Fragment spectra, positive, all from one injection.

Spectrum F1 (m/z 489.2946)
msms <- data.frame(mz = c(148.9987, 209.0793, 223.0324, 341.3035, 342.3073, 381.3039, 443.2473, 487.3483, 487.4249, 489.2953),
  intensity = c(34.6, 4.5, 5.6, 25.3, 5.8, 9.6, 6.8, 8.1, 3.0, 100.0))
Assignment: Composition C23H47NaO7P+; not identified further. Another ion of the same compound would help confirm this. Retention time: 539 s.

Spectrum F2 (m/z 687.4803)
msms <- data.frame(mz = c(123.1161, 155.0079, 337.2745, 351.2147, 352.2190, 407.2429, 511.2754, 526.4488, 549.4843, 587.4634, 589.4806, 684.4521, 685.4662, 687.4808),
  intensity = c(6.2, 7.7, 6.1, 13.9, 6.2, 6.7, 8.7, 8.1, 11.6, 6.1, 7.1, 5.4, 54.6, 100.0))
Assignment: Formula: undetermined. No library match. Retention time: 542 s.

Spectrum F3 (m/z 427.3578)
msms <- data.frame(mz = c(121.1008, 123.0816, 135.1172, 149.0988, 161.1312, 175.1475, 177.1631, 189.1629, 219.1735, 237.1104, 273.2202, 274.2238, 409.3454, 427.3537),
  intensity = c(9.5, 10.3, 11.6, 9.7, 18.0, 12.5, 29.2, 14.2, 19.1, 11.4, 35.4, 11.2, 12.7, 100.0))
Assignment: Ranked ion formulas (unconfirmed): C29H47O2+ 0.91. If C29H47O2+: fragment formulas: 409.3454 C29H45O+, 273.2202 C19H29O+, 219.1735 C15H23O+, 189.1629 C14H21+, 177.1631 C13H21+, 175.1475 C13H19+, 135.1172 C10H15+, 121.1008 C9H13+. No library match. Retention time: 565 s.

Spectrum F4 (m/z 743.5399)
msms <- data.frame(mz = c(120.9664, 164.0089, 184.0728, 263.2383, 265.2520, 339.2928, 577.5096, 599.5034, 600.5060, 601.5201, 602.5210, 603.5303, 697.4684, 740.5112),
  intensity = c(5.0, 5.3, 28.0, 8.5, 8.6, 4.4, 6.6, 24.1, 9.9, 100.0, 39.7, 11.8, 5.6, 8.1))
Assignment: Tentative composition C41H77NO8P+. The selected precursor is its M+1 isotope peak. (p = 0.84). Retention time: 565 s.

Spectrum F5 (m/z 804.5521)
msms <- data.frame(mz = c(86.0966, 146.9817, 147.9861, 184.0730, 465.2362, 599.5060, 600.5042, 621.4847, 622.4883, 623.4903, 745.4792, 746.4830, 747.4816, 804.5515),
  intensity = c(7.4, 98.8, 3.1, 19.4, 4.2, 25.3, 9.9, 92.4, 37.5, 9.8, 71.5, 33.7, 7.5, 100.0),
  ion = c("C5H12N+", "C2H5NaO4P+", NA, NA, "C23H39NaO6P+", "C42H65NO+•", NA, NA, NA, NA, "C41H71NaO8P+ (C3H9N lost)", NA, NA, "precursor"))
Assignment: A weak lead: PC 36:4, C44H80NO8P, [M+Na]+. (p = 0.60). Retention time: 568 s.

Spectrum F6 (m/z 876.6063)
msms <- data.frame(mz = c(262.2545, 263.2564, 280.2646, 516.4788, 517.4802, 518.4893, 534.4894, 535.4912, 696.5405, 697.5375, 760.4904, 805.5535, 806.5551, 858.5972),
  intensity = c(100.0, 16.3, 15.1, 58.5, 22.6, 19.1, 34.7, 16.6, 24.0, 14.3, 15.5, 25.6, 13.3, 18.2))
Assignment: Composition C46H86NO14+; not identified further. Retention time: 569 s.

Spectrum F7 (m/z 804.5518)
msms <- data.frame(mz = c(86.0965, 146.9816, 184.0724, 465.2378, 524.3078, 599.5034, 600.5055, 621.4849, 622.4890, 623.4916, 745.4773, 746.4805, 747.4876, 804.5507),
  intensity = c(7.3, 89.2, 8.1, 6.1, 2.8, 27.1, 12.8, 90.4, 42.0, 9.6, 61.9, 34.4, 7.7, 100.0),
  ion = c("C5H12N+", "C2H5NaO4P+", NA, "C23H39NaO6P+", NA, "C39H67O4+", NA, NA, NA, NA, "C41H71NaO8P+ (C3H9N lost)", NA, NA, "precursor"))
Assignment: A weak lead: PC 36:4, C44H80NO8P, [M+Na]+. (p = 0.60). Retention time: 570 s.

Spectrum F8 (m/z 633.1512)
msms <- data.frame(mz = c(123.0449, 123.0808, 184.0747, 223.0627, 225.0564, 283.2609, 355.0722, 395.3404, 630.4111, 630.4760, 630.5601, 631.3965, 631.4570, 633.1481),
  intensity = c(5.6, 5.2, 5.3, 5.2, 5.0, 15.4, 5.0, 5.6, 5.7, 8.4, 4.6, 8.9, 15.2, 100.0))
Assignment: Likely siloxane background ion. A better scan would help confirm this. (p = 0.93). Retention time: 580 s.

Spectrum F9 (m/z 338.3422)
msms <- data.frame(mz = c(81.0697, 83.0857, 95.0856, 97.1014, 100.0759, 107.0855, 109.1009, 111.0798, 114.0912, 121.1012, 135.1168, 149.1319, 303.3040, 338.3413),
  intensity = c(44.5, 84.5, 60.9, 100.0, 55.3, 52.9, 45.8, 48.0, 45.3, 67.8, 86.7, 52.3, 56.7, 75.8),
  ion = c("C6H9+", "C6H11+", "C7H11+", "C7H13+", "C5H10NO+", "C8H11+", "C8H13+", "C7H11O+", "C6H12NO+", "C9H13+", "C10H15+", "C11H17+", "C22H39+ (H2O + NH3 lost)", "precursor"))
Assignment: Likely formula C22H43NO ([M+H]+, ion C22H44NO+). (p = 0.97). Retention time: 589 s.

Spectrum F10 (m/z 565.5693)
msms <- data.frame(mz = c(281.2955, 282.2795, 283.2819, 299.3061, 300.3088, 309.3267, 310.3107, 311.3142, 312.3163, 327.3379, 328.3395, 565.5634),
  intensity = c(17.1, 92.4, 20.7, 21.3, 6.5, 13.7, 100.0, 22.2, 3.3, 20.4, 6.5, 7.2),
  ion = c("C18H37N2+", "C18H36NO+", NA, "C18H39N2O+", NA, "C20H41N2+", "C20H40NO+", NA, NA, "C20H43N2O+", NA, "precursor"))
Assignment: [M+H]+ of C36H72N2O2; a weak lead is N-[2-(hexadecanoylamino)ethyl]octadecanamide, CCCCCCCCCCCCCCCCCC(=O)NCCNC(=O)CCCCCCCCCCCCCCC or something close to it. Class: Fatty Acyls. (p = 0.52). Retention time: 593 s.
Chance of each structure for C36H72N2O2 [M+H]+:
- N-[2-(hexadecanoylamino)ethyl]octadecanamide, CCCCCCCCCCCCCCCCCC(=O)NCCNC(=O)CCCCCCCCCCCCCCC, p=0.49
- other, p=0.51

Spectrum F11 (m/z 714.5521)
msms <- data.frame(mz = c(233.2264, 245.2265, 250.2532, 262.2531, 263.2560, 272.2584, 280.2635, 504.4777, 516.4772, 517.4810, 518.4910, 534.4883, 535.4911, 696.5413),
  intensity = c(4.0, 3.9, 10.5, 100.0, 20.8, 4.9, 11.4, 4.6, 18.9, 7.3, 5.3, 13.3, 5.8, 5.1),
  ion = c(NA, NA, "C17H32N+", "C18H32N+", NA, "C16H34NO2+", "C18H34NO+", "C33H62NO2+", "C34H62NO2+", NA, "C34H64NO2+", "C34H64NO3+", NA, "C40H74NO8+ (H2O lost)"))
Assignment: A weak lead: HexCer 34:2;O3, C40H75NO9, [M+H]+. (p = 0.53). Retention time: 599 s.

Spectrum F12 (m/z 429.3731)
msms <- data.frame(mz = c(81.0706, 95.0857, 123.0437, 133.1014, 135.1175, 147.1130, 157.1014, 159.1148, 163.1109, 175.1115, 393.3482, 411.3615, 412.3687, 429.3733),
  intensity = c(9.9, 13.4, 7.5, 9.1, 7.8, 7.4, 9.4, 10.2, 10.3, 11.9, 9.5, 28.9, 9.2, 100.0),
  ion = c("C6H9+", "C7H11+", "C7H7O2+", "C10H13+", "C10H15+", NA, "C12H13+", NA, "C11H15O+", "C12H15O+", NA, "C29H47O+ (H2O lost)", "C29H48O+•", "precursor"))
Assignment: Likely formula C29H48O2 ([M+H]+, ion C29H49O2+). (p = 0.85). Retention time: 604 s.
Chance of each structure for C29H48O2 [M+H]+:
- CCC(CCC(C)C1CCC2C3C(=O)C=C4CC(O)CCC4(C)C3CCC12C)C(C)C, p=0.30
- Stigmastane-3,6-dione, CCC(CCC(C)C1CCC2C3CC(=O)C4CC(=O)CCC4(C)C3CCC12C)C(C)C, p=0.18
- CCC(CCC(C)C1CCC2C3C(C=O)=C4CC(O)CCC4(C)C3CCC12C)C(C)C, p=0.08
- CC(=O)C1C=C2CC(O)CCC2(C)C2CCC3(C)C(C(C)CCCC(C)C)CCC3C12, p=0.04
- CCC(CCC(C)C1CCC2C3C(=O)C(=O)C4CCCCC4(C)C3CCC12C)C(C)C, p=0.03
- other, p=0.37

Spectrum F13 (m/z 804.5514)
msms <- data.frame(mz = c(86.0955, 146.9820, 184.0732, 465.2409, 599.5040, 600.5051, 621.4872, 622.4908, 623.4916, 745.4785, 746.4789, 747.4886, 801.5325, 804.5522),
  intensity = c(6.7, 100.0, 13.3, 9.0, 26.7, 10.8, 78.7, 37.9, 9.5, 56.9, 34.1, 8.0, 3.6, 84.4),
  ion = c("C5H12N+", "C2H5NaO4P+", NA, "C25H38O6P+", "C39H67O4+", NA, NA, NA, NA, "C41H71NaO8P+ (C3H9N lost)", NA, NA, NA, "precursor"))
Assignment: A weak lead: PC 36:4, C44H80NO8P, [M+Na]+. (p = 0.60). Retention time: 607 s.

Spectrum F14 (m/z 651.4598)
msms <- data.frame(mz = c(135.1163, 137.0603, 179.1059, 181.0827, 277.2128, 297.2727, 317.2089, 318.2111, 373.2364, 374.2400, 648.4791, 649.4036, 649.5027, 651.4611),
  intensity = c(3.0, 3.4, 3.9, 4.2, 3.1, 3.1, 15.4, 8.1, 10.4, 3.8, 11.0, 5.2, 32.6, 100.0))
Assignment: Composition C39H64NaO6+; not identified further. A better scan would help confirm this. Retention time: 619 s.

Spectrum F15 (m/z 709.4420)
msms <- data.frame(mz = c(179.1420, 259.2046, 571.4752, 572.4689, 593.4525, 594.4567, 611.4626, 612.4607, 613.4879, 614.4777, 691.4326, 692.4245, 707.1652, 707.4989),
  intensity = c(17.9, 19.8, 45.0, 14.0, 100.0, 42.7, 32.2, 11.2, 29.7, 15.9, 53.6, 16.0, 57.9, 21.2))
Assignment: Tentative composition C37H67NaO9P+. Retention time: 619 s.

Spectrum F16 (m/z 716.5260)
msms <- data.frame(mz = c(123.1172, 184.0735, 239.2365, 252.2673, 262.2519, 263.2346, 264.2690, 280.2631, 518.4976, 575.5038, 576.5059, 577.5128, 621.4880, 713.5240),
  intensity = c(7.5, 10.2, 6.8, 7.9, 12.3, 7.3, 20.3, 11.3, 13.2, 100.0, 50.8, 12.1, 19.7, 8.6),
  ion = c("C9H15+", "C5H15NO4P+", "C16H31O+", NA, "C18H32N+", NA, "C18H34N+", "C18H34NO+", NA, "C37H67O4+", NA, NA, "C37H68NO4P+•", NA))
Assignment: Composition C39H75NO8P+; not identified further. Class: Glycerophospholipids. A better scan would help confirm this. (p = 0.95). Retention time: 621 s.

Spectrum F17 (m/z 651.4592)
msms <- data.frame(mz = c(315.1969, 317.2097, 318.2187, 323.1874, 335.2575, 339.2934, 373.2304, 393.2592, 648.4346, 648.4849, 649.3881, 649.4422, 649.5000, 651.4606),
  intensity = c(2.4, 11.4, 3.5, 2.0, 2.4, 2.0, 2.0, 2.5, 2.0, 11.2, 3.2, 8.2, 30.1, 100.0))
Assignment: Tentative composition C39H64NaO6+. A better scan would help confirm this. Retention time: 622 s.

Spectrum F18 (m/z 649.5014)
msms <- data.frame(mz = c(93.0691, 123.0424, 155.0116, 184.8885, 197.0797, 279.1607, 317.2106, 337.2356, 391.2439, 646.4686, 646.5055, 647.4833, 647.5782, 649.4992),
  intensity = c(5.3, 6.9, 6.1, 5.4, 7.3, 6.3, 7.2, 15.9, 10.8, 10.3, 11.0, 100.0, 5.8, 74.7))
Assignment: Tentative composition C37H70NaO7+. A better scan would help confirm this. Retention time: 628 s.

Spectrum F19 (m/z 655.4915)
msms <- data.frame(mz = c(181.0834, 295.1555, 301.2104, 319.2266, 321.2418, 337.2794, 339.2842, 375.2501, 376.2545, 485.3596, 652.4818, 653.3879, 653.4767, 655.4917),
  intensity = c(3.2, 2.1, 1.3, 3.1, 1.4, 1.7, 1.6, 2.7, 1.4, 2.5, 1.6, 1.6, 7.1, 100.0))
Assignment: Tentative composition C39H68NaO6+. A better scan would help confirm this. Retention time: 629 s.

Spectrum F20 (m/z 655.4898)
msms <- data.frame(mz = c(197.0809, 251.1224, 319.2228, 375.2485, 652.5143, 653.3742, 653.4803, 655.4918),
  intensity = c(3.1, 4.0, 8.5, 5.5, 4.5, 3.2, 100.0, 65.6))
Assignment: Tentative composition C39H68NaO6+. A better scan would help confirm this. Retention time: 635 s.

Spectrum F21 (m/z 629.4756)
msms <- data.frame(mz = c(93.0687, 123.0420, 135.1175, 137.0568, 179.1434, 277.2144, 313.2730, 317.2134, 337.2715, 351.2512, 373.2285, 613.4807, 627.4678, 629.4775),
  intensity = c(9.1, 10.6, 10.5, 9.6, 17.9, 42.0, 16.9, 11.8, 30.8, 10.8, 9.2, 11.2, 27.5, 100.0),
  ion = c(NA, "C5H8NaO2+", "C10H15+", "C6H10NaO2+", "C12H19O+", "C16H30NaO2+", "C19H37O3+", NA, "C19H38NaO3+", "C19H36NaO4+", NA, NA, NA, "precursor"))
Assignment: Tentative composition C37H66NaO6+. (p = 0.61). Retention time: 637 s.

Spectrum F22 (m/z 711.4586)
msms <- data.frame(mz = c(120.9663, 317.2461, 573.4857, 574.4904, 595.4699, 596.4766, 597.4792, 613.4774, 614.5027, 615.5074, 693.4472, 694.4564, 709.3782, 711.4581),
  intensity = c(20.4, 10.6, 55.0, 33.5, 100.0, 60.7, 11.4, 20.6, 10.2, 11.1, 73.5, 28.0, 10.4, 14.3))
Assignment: Mass differences fit H2O to 693.4472. Formula: undetermined. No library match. Retention time: 649 s.

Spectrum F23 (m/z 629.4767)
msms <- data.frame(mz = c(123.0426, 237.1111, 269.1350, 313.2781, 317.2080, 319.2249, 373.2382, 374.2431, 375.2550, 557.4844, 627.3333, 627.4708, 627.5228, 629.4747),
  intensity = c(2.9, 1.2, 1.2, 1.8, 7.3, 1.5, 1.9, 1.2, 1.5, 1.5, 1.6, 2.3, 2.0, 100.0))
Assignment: Tentative composition C37H66NaO6+. A better scan would help confirm this. Retention time: 655 s.

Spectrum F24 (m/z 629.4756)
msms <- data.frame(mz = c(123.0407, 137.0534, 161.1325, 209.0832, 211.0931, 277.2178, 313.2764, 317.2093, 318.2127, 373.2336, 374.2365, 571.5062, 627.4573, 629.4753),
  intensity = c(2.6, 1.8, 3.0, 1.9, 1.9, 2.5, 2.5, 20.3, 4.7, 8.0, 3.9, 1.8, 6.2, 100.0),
  ion = c("C5H8NaO2+", NA, "C12H17+", NA, "C9H16NaO4+", NA, NA, "C18H30NaO3+", NA, "C21H34NaO4+", NA, NA, NA, "precursor"))
Assignment: Tentative composition C37H66NaO6+. (p = 0.80). Retention time: 657 s.

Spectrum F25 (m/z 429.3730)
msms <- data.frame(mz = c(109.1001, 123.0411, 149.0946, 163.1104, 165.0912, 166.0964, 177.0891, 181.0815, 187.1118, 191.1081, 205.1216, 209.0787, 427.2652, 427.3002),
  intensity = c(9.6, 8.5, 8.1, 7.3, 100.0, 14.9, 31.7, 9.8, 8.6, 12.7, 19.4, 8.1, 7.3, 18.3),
  ion = c(NA, NA, NA, NA, "C10H13O2+", NA, NA, NA, "C13H15O+", NA, "C13H17O2+", NA, NA, NA))
Assignment: Composition C29H49O2+; not identified further. A better scan would help confirm this. (p = 0.97). Retention time: 662 s.

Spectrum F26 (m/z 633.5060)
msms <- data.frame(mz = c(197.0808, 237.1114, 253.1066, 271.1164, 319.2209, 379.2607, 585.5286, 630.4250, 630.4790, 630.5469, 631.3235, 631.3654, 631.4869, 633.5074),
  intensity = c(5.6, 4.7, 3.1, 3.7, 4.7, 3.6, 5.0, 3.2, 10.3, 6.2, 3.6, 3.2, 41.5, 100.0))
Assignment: Composition C37H70NaO6+; not identified further. A better scan would help confirm this. Retention time: 668 s.

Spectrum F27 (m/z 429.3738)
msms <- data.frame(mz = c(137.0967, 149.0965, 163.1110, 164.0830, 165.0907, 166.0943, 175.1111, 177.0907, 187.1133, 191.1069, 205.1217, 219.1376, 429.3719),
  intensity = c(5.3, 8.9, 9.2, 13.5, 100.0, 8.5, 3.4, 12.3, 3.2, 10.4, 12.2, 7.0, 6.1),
  ion = c("C9H13O+", "C10H13O+", "C11H15O+", "C10H12O2+•", "C10H13O2+", NA, NA, "C11H13O2+", NA, "C12H15O2+", "C13H17O2+", "C14H19O2+", "precursor"))
Assignment: Likely formula C29H48O2 ([M+H]+, ion C29H49O2+). (p = 0.74). Retention time: 676 s.
Chance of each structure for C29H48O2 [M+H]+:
- C=C(C)CCCC(C)CCCC(C)CCCC1(C)CCc2c(C)c(O)c(C)c(C)c2O1, p=0.30
- C=C(C)C(CCC(C)CCCC(C)C)CCC1(C)CCc2c(C)c(O)c(C)c(C)c2O1, p=0.03
- other, p=0.67

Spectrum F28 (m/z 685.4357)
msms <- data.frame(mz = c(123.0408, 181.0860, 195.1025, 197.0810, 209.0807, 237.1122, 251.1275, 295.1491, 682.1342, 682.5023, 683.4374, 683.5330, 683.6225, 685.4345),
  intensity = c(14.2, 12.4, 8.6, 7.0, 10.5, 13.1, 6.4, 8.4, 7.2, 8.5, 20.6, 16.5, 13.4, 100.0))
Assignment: Tentative composition C42H63NaO4P+. Another ion of the same compound would help confirm this. Retention time: 709 s.

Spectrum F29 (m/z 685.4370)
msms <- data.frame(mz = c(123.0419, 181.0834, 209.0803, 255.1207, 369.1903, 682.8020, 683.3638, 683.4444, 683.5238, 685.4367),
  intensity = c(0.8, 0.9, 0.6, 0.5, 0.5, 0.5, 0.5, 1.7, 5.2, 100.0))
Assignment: Composition C42H63NaO4P+; not identified further. Another ion of the same compound would help confirm this. Retention time: 717 s.

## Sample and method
Source given for the study: food metagenome
MS platform: maXis
Preparation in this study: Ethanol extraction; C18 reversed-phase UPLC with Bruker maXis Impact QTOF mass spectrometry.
Method: C18 RP-UPLC, Bruker maXis Impact QTOF
Material: food
Extract: ethanol
Data set: ONR - Human Diet - QTOF
